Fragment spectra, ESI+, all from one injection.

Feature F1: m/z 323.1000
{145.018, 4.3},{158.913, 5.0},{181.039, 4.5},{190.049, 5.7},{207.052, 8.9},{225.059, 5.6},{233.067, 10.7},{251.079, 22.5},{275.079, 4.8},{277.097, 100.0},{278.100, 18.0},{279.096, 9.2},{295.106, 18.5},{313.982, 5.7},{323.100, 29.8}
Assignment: Best ion formula, uncertain: C11H20N2O7P+. A better scan would help confirm this. RT = 109 s

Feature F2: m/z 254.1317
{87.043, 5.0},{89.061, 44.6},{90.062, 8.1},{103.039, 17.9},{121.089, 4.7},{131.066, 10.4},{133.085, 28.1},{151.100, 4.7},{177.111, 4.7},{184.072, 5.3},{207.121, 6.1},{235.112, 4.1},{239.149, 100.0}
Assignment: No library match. Formula: undetermined. RT = 108 s

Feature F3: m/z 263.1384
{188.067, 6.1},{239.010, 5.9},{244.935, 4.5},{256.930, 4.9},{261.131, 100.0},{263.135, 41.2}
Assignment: Best ion formula, uncertain: C14H19N2O3+. This ion alone may not settle the call. RT = 112 s

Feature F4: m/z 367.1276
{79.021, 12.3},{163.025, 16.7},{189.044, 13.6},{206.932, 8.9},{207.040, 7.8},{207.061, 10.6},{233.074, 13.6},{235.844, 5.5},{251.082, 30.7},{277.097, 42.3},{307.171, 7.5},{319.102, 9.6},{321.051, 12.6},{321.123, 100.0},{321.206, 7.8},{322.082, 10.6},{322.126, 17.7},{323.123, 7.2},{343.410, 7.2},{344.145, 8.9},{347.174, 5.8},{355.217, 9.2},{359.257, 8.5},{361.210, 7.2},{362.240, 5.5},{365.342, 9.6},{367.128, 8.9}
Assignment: Best ion formula, uncertain: C18H18F3N2O3+. A better scan would help confirm this. RT = 128 s

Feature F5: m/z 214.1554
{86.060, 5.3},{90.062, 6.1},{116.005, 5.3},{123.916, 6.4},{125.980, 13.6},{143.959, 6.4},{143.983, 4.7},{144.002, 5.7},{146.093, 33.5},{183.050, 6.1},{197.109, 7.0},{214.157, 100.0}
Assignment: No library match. Formula: undetermined. Mass differences fit C5H8 to 146.093. Fragments with one fitting formula: 86.060 C4H8NO+. RT = 139 s

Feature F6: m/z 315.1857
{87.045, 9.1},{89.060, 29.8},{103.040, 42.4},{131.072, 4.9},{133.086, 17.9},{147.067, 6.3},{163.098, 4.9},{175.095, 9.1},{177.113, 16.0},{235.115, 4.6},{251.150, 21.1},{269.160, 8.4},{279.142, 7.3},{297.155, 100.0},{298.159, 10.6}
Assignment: Reads as magnesium adduct ion (MgC15H31O3S+). Estimated probability 0.50. RT = 130 s

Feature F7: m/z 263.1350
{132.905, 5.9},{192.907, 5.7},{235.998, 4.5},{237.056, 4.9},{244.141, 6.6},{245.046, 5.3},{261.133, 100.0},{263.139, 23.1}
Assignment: Best ion formula, uncertain: C12H20N2NaO3+. This ion alone may not settle the call. RT = 107 s

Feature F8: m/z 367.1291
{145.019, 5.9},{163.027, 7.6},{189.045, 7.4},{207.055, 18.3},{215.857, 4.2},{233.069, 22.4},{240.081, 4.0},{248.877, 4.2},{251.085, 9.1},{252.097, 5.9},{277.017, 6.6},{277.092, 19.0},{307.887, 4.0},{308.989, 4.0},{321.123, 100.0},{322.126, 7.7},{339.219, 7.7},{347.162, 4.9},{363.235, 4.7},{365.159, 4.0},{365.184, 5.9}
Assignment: Best ion formula, uncertain: C20H19N2O5+. A better scan would help confirm this. Estimated probability 0.80. RT = 130 s.
Peaks:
- 207.055 C13H7N2O+
- 233.069 C15H9N2O+
- 240.081 C18H10N+
- 277.092 C14H15NO5+•
- 321.123 C19H17N2O3+ loss of CH2O2

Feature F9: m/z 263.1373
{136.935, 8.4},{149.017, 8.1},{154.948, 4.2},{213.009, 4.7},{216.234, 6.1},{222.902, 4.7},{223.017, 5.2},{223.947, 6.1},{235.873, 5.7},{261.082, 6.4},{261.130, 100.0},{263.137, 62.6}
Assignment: Best ion formula, uncertain: C12H20N2NaO3+. This ion alone may not settle the call. RT = 107 s

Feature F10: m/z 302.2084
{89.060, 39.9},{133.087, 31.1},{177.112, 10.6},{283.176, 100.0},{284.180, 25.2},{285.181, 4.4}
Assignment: Best ion formula, uncertain: C14H28N3O4+. A better scan would help confirm this. Some main peaks are unassigned, so the spectrum may be mixed. RT = 129 s

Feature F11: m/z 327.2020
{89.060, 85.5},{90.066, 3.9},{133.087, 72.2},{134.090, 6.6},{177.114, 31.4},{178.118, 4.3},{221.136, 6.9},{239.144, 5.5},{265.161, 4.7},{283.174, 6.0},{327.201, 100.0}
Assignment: Composition C14H31O8+; not identified further. A better scan would help confirm this. RT = 139 s

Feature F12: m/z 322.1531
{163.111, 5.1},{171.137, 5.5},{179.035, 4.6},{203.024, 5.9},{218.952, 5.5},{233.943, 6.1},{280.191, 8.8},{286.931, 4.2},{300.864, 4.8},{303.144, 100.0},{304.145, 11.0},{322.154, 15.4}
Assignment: Best ion formula, uncertain: C19H20N3O2+. A better scan would help confirm this. RT = 118 s

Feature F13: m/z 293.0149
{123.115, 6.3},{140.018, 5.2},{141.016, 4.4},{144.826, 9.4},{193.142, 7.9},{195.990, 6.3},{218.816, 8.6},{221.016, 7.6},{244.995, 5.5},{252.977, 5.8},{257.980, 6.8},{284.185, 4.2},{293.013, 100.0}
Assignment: Best ion formula, uncertain: C9H10N4NaO2S2+. A better scan would help confirm this. RT = 149 s

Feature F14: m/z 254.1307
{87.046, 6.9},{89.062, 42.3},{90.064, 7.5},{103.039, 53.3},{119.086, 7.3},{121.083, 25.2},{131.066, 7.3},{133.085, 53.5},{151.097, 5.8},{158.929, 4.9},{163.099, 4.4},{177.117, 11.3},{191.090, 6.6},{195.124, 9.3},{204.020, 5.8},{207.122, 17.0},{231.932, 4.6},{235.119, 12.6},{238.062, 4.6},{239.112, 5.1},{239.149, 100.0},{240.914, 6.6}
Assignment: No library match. Formula: undetermined. Fragments with one fitting formula: 119.086 C9H11+. RT = 111 s

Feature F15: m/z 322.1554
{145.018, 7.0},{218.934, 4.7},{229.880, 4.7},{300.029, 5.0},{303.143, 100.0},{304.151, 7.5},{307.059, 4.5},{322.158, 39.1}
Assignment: Best ion formula, uncertain: C19H20N3O2+. A better scan would help confirm this. RT = 120 s

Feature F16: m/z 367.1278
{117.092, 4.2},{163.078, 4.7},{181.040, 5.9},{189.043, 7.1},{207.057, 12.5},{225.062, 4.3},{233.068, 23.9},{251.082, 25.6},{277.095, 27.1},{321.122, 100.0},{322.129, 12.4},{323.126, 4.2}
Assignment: Ion C18H18F3N2O3+, likely [M+H]+ of C18H17F3N2O3; structure open. A better scan would help confirm this. Estimated probability 0.80. RT = 128 s.
Ranked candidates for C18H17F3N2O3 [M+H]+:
- Ridogrel, O=C(O)CCCCON=C(c1cccnc1)c1cccc(C(F)(F)F)c1 (0.25)
- other (0.75)
Peaks:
- 225.062 C11H8F3N2+
- 277.095 C15H12F3N2+ loss of C3H6O3
- 321.122 C17H16F3N2O+ loss of CH2O2
- 322.129 C17H17F3N2O+•

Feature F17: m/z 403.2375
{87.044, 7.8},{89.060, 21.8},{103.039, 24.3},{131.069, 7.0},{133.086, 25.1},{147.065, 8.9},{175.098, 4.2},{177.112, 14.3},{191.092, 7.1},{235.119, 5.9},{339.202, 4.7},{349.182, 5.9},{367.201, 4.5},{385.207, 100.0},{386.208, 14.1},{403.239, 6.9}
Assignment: Reads as magnesium adduct ion (MgC14H36N4O6Na+). Estimated probability 0.73. RT = 150 s

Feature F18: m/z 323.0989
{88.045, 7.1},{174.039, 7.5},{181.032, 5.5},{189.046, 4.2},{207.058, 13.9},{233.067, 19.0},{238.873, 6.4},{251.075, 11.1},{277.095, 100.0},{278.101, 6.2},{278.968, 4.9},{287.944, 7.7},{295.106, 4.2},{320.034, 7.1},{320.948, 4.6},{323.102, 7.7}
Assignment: Likely metal adduct ion. Estimated probability 0.51. RT = 107 s

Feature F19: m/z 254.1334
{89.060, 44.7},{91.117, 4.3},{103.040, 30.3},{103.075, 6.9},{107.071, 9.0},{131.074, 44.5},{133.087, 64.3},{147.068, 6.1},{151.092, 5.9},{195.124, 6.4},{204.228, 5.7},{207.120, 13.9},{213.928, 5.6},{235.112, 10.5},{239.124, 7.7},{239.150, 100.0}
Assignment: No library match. Formula: undetermined. Fragments with one fitting formula: 89.060 C4H9O2+. RT = 109 s

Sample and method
Organism: Homo sapiens
Acquired on: maXis impact HD
Preparation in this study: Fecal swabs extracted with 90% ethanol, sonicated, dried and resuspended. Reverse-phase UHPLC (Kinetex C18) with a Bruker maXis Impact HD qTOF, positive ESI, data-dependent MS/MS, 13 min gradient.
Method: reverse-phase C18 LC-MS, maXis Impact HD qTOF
Material: stool (fecal swab)
Extract: 90% ethanol-water
Dataset: American Gut Phase 1 - Metabolomics
Repository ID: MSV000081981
